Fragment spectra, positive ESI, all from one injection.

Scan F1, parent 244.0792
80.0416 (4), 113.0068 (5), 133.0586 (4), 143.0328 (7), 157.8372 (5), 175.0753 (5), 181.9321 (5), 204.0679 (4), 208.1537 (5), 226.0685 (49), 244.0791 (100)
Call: Precursor loses H2O to 226.0685. Ion formula probably C8H15NNaO6+. Another ion of the same compound would help confirm this. Retention time: 47 s.

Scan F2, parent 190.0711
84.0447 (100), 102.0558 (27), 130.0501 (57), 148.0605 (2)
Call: Precursor loses C2H4O2 to 130.0501. Likely N-acetyl-dl-glutamic acid, CC(=O)NC(CCC(=O)O)C(=O)O (C7H11NO5, [M+H]+). Likely class: Carboxylic acids and derivatives. Retention time: 128 s.
Possible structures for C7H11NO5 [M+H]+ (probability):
  N-acetyl-dl-glutamic acid, CC(=O)NC(CCC(=O)O)C(=O)O, p=87%
  none of these, p=13%

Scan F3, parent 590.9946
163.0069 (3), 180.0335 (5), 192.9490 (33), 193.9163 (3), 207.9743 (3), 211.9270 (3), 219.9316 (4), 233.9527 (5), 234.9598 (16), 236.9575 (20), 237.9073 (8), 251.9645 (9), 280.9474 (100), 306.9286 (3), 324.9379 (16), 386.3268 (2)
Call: Likely inorganic or metal-containing ion. Retention time: 51 s.

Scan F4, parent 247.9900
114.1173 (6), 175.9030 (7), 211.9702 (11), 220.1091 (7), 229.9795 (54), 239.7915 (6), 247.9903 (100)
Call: Likely inorganic or metal-containing ion. Retention time: 137 s.

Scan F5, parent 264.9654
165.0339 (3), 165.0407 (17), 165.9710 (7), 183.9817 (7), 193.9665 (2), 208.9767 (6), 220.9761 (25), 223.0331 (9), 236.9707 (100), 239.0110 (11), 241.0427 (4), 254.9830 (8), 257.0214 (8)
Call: Precursor loses CO to 236.9707, CO2 to 220.9761. Retention time: 203 s.

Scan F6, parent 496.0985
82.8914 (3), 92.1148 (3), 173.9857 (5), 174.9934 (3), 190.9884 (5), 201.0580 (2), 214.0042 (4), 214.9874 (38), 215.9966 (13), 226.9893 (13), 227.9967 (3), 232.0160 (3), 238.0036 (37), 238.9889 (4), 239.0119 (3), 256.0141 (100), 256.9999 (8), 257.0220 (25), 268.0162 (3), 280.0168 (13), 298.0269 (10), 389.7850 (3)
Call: Unassigned. Retention time: 47 s.

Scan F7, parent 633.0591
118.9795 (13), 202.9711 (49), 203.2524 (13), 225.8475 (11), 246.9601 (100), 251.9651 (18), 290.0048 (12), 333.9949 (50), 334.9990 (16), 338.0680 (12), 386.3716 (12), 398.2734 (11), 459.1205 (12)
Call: No confident match or formula. Retention time: 52 s.

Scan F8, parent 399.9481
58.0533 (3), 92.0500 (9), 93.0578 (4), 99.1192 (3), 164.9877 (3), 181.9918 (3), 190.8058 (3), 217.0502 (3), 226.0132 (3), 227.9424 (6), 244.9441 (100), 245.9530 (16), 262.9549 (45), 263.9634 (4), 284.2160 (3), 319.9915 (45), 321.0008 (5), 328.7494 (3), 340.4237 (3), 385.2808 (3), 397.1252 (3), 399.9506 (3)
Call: Likely inorganic or metal-containing ion. Retention time: 139 s.

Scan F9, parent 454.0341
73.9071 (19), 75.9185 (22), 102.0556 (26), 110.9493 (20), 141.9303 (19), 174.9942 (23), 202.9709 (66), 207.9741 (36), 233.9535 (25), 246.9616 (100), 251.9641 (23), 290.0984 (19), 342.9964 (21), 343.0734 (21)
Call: Likely inorganic or metal-containing ion. Retention time: 52 s.

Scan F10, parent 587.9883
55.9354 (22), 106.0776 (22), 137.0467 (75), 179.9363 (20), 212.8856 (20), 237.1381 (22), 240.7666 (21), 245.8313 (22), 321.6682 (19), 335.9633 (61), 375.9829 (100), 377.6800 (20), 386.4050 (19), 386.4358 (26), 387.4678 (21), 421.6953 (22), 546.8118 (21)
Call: Likely inorganic or metal-containing ion. Retention time: 87 s.

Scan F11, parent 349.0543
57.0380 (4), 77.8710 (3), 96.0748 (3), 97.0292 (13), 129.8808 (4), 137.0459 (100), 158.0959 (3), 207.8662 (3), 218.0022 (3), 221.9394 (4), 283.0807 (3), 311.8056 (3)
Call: [M+H]+ of C10H13N4O8P; best candidate, uncertain: Inosine-5'-monophosphate, O=c1nc[nH]c2c1ncn2C1OC(COP(=O)(O)O)C(O)C1O. A better scan would help confirm this. Retention time: 195 s.
Possible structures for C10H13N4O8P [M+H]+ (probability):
  Inosine-5'-monophosphate, O=c1nc[nH]c2c1ncn2C1OC(COP(=O)(O)O)C(O)C1O, p=56%
  Inosine 2'-phosphate, O=c1nc[nH]c2c1ncn2C1OC(CO)C(O)C1OP(=O)(O)O, p=5%
  O=P(O)(O)OCC1OC(n2cnc3nc(O)ncc32)C(O)C1O, p=4%
  none of these, p=35%

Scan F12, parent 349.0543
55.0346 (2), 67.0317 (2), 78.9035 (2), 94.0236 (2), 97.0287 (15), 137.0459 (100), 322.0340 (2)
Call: [M+H]+ of C10H13N4O8P; best candidate, uncertain: Inosine-5'-monophosphate, O=c1nc[nH]c2c1ncn2C1OC(COP(=O)(O)O)C(O)C1O. Retention time: 153 s.
Possible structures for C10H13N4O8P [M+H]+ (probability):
  Inosine-5'-monophosphate, O=c1nc[nH]c2c1ncn2C1OC(COP(=O)(O)O)C(O)C1O, p=56%
  inosine 3'-monophosphate, O=P(O)(O)OC1C(CO)OC(n2cnc3c(O)ncnc32)C1O, p=9%
  O=P(O)(O)OCC1OC(n2cnc3nc(O)ncc32)C(O)C1O, p=5%
  Inosine 2'-phosphate, O=c1nc[nH]c2c1ncn2C1OC(CO)C(O)C1OP(=O)(O)O, p=4%
  none of these, p=26%

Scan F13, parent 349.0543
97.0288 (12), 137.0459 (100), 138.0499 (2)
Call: [M+H]+ of C10H13N4O8P; a weak lead is Inosine-5'-monophosphate, O=c1nc[nH]c2c1ncn2C1OC(COP(=O)(O)O)C(O)C1O or something close to it. Likely class: Purine nucleotides. Retention time: 130 s.
Possible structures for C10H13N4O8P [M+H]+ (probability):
  Inosine-5'-monophosphate, O=c1nc[nH]c2c1ncn2C1OC(COP(=O)(O)O)C(O)C1O, p=33%
  none of these, p=67%

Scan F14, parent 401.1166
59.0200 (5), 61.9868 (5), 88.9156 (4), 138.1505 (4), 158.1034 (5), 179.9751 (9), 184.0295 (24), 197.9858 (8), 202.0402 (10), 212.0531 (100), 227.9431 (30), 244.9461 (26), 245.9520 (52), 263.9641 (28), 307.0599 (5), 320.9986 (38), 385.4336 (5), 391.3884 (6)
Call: The ion is C14H22N2NaO10+. Another ion of the same compound would help confirm this. Some main peaks are unassigned, so the spectrum may be mixed. Retention time: 133 s.

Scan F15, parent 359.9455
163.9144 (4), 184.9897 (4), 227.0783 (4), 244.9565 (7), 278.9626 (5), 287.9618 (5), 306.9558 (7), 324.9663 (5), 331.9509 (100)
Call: Likely inorganic or metal-containing ion. Retention time: 203 s.

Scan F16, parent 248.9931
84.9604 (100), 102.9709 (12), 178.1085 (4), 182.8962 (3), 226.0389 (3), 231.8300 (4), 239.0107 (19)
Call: Likely inorganic or metal-containing ion. Retention time: 203 s.

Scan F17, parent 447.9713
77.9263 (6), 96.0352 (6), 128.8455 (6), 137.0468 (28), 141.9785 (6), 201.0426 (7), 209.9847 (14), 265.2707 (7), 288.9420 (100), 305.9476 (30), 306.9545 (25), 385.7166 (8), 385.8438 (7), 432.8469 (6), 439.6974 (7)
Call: Likely inorganic or metal-containing ion. Retention time: 94 s.

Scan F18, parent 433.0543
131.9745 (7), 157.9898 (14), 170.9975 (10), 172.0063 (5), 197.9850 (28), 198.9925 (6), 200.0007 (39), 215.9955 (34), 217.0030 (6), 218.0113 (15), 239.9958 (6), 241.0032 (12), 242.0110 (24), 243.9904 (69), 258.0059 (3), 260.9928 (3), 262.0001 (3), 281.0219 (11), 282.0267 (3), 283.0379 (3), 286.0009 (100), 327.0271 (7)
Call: Probably not a sample metabolite as such: iron adduct ion, FeC14H21N2O10+. Retention time: 129 s.

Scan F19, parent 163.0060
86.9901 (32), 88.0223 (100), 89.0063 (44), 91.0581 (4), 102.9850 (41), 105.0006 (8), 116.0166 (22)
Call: Precursor loses C2H4O2 to 102.9850, C2H2O3 to 89.0063. The ion is C5H7O4S+. Another ion of the same compound would help confirm this. Some main peaks are unassigned, so the spectrum may be mixed. Retention time: 50 s.

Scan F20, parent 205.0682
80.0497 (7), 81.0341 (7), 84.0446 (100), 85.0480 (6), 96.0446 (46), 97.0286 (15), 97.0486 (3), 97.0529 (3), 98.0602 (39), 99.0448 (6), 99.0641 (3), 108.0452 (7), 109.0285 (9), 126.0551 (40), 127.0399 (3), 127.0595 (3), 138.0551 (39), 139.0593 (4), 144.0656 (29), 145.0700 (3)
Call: The ion is C6H14NaO6+. Another ion of the same compound would help confirm this. Some main peaks are unassigned, so the spectrum may be mixed. Retention time: 44 s.

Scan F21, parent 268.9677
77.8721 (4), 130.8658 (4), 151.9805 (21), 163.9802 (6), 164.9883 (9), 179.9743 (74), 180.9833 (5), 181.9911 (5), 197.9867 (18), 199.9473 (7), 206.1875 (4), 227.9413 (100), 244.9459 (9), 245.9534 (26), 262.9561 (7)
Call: Likely inorganic or metal-containing ion. Retention time: 136 s.

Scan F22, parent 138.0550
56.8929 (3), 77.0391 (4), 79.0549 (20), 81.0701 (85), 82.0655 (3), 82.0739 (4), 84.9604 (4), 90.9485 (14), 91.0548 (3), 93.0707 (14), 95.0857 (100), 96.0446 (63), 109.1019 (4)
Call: Precursor loses C2H2O to 96.0446. The ion is C7H8NO2+. May be an in-source fragment. Some main peaks are unassigned, so the spectrum may be mixed. Retention time: 50 s.

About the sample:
MS platform: Thermo Fusion
This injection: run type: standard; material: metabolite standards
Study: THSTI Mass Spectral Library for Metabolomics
